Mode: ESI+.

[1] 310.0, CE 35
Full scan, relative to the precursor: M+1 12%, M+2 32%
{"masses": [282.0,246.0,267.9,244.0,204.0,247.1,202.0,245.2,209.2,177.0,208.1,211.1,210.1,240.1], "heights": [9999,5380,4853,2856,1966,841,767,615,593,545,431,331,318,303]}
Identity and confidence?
Likely inorganic or metal-containing ion. A better scan would help confirm this. Estimated probability 0.78. It comes off at 1.2 min.

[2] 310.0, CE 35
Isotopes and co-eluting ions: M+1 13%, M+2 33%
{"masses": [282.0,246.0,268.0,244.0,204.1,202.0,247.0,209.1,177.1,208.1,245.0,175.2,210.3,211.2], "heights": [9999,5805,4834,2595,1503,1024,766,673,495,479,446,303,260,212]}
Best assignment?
Likely inorganic or metal-containing ion. A better scan would help confirm this. Estimated probability 0.78. It comes off at 1.3 min.

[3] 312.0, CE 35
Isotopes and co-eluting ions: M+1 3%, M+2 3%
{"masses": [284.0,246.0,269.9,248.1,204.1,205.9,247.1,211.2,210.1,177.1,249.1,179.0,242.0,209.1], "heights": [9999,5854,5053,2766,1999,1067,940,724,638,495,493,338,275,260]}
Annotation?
Likely inorganic or metal-containing ion. A better scan would help confirm this. Estimated probability 0.76. It comes off at 1.0 min.

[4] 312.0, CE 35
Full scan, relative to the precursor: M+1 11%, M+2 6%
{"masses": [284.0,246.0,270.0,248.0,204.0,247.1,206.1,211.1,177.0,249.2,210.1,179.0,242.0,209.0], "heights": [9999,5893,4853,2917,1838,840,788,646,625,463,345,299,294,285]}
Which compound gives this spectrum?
Likely inorganic or metal-containing ion. A better scan would help confirm this. Estimated probability 0.78. It comes off at 1.1 min.

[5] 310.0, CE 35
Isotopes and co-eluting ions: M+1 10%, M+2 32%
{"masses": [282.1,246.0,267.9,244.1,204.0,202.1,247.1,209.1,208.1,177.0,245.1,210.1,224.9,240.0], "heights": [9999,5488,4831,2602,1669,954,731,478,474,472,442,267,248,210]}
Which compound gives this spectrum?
Likely inorganic or metal-containing ion. A better scan would help confirm this. Estimated probability 0.78. It comes off at 1.1 min.

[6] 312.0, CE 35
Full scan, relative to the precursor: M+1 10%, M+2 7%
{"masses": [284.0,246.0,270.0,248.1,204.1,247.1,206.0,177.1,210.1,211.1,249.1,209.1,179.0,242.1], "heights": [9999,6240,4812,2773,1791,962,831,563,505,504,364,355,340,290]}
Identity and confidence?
Likely inorganic or metal-containing ion. A better scan would help confirm this. Estimated probability 0.78. It comes off at 0.9 min.

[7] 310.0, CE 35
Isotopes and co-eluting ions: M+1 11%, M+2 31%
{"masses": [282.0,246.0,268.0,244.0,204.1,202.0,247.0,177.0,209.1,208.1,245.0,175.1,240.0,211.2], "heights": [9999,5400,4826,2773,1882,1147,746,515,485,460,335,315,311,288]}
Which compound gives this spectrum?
Likely inorganic or metal-containing ion. A better scan would help confirm this. Estimated probability 0.78. It comes off at 1.0 min.

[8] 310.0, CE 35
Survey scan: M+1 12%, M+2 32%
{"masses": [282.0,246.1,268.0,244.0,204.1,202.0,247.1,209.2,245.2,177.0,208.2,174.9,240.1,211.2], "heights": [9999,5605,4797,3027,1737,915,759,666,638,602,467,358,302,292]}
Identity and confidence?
Likely inorganic or metal-containing ion. A better scan would help confirm this. Estimated probability 0.78. It comes off at 1.0 min.

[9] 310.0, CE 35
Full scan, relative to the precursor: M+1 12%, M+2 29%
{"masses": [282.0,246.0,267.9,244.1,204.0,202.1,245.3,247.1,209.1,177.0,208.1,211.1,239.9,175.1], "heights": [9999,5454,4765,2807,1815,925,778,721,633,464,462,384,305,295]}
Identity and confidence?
Likely inorganic or metal-containing ion. A better scan would help confirm this. Estimated probability 0.78. It comes off at 1.3 min.

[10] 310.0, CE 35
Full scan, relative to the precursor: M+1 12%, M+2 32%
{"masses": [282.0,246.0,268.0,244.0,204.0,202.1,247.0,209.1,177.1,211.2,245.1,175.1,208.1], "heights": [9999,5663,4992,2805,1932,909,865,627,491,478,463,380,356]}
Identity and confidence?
Likely inorganic or metal-containing ion. A better scan would help confirm this. Estimated probability 0.78. It comes off at 1.2 min.

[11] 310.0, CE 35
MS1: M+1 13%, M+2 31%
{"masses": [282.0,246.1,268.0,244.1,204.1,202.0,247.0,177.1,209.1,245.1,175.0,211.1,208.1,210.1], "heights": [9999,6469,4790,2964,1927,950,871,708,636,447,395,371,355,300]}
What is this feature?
Likely inorganic or metal-containing ion. A better scan would help confirm this. Estimated probability 0.78. It comes off at 1.2 min.

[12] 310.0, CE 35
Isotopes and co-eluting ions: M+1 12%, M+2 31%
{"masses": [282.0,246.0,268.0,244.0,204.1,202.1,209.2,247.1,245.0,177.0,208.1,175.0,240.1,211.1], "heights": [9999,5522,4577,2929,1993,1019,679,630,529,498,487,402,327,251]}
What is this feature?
Likely inorganic or metal-containing ion. A better scan would help confirm this. Estimated probability 0.78. It comes off at 1.1 min.

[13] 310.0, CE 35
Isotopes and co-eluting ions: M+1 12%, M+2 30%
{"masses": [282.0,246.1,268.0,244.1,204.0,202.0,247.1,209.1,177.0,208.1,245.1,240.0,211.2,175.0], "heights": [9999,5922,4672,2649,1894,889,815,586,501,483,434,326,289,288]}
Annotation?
Likely inorganic or metal-containing ion. A better scan would help confirm this. Estimated probability 0.78. It comes off at 1.1 min.

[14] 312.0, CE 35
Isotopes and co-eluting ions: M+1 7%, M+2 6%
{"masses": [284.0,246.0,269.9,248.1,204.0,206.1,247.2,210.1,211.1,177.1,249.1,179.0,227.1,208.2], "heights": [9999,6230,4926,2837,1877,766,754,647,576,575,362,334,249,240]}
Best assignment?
Likely inorganic or metal-containing ion. A better scan would help confirm this. Estimated probability 0.78. It comes off at 1.2 min.

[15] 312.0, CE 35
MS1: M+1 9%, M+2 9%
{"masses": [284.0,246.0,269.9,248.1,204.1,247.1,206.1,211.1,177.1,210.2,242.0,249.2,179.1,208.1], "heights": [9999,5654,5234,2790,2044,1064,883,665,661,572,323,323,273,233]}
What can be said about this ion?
Likely inorganic or metal-containing ion. A better scan would help confirm this. Estimated probability 0.78. It comes off at 1.2 min.

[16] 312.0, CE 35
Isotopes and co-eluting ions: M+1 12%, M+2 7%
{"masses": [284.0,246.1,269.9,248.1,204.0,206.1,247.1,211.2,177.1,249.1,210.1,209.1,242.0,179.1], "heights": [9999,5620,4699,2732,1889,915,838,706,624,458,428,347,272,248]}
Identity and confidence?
Likely inorganic or metal-containing ion. A better scan would help confirm this. Estimated probability 0.78. It comes off at 1.0 min.

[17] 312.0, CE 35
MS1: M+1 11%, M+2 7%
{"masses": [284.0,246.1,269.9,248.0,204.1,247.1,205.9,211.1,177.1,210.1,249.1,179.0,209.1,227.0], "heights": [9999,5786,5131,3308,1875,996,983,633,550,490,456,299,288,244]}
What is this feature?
Likely inorganic or metal-containing ion. A better scan would help confirm this. Estimated probability 0.78. It comes off at 1.0 min.

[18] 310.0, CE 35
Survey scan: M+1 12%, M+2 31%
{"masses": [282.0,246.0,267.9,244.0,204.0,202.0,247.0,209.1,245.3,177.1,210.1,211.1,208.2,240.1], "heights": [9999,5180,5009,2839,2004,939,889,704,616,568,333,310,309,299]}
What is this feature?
Likely inorganic or metal-containing ion. A better scan would help confirm this. Estimated probability 0.78. It comes off at 1.2 min.

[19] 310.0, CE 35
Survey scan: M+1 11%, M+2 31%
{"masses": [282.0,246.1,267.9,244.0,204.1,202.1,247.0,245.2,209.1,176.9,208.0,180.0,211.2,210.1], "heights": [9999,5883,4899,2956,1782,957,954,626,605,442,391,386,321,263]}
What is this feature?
Likely inorganic or metal-containing ion. A better scan would help confirm this. Estimated probability 0.78. It comes off at 1.3 min.

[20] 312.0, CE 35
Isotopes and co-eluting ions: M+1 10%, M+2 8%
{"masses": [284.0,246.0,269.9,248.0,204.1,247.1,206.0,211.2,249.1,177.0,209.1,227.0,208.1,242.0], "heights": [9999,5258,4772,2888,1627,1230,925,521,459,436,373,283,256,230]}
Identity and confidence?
Likely inorganic or metal-containing ion. A better scan would help confirm this. Estimated probability 0.78. It comes off at 1.3 min.

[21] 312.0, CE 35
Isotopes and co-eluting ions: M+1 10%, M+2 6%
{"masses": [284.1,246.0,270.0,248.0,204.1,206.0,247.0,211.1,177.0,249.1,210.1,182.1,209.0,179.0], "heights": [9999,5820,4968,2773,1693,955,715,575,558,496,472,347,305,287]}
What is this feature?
Likely inorganic or metal-containing ion. A better scan would help confirm this. Estimated probability 0.78. It comes off at 1.3 min.

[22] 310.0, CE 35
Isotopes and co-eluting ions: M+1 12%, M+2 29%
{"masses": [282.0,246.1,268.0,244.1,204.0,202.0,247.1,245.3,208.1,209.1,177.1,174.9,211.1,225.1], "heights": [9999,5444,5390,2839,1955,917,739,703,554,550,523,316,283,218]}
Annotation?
Likely inorganic or metal-containing ion. A better scan would help confirm this. Estimated probability 0.78. It comes off at 0.9 min.

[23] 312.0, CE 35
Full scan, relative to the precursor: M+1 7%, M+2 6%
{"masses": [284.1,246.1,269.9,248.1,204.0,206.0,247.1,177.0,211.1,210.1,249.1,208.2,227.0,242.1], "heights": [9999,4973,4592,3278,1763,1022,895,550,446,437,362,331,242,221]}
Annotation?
Likely inorganic or metal-containing ion. A better scan would help confirm this. Estimated probability 0.78. It comes off at 1.1 min.

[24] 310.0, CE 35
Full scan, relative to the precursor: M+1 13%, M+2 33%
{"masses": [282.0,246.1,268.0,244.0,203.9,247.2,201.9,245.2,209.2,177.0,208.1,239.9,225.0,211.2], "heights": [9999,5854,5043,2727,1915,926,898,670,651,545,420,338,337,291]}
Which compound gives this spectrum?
Likely inorganic or metal-containing ion. A better scan would help confirm this. Estimated probability 0.78. It comes off at 1.1 min.

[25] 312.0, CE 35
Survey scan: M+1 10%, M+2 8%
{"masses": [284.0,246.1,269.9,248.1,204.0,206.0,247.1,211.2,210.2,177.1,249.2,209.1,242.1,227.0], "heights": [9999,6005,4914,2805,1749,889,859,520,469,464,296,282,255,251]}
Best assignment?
Likely inorganic or metal-containing ion. A better scan would help confirm this. Estimated probability 0.78. It comes off at 1.1 min.

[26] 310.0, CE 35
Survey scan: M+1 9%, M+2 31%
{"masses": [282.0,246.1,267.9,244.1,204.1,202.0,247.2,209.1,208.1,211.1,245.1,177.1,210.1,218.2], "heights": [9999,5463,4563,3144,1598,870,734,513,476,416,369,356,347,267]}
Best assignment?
Likely inorganic or metal-containing ion. A better scan would help confirm this. Estimated probability 0.77. It comes off at 1.0 min.

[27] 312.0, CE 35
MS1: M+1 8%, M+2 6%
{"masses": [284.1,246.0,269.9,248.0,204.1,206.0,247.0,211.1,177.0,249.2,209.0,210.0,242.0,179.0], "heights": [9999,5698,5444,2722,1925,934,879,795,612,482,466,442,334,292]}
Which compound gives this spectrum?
Likely inorganic or metal-containing ion. A better scan would help confirm this. Estimated probability 0.78. It comes off at 1.2 min.

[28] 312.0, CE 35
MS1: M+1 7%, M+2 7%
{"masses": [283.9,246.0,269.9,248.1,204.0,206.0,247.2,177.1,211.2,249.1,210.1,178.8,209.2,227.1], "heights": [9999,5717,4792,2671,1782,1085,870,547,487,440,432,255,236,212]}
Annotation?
Likely inorganic or metal-containing ion. A better scan would help confirm this. Estimated probability 0.78. It comes off at 1.2 min.

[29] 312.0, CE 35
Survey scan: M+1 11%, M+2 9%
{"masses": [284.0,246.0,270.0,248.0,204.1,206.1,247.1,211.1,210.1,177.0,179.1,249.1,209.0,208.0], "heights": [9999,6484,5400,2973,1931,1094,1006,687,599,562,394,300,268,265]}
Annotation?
Likely inorganic or metal-containing ion. A better scan would help confirm this. Estimated probability 0.78. It comes off at 1.1 min.

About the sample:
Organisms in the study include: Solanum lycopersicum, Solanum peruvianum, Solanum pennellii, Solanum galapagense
MS platform: LTQ-FT (Thermo Fisher Scientific)
Sample metadata: organism: Solanum lycopersicum; cultivar: Micro-Tom; tissue: fruit
Project: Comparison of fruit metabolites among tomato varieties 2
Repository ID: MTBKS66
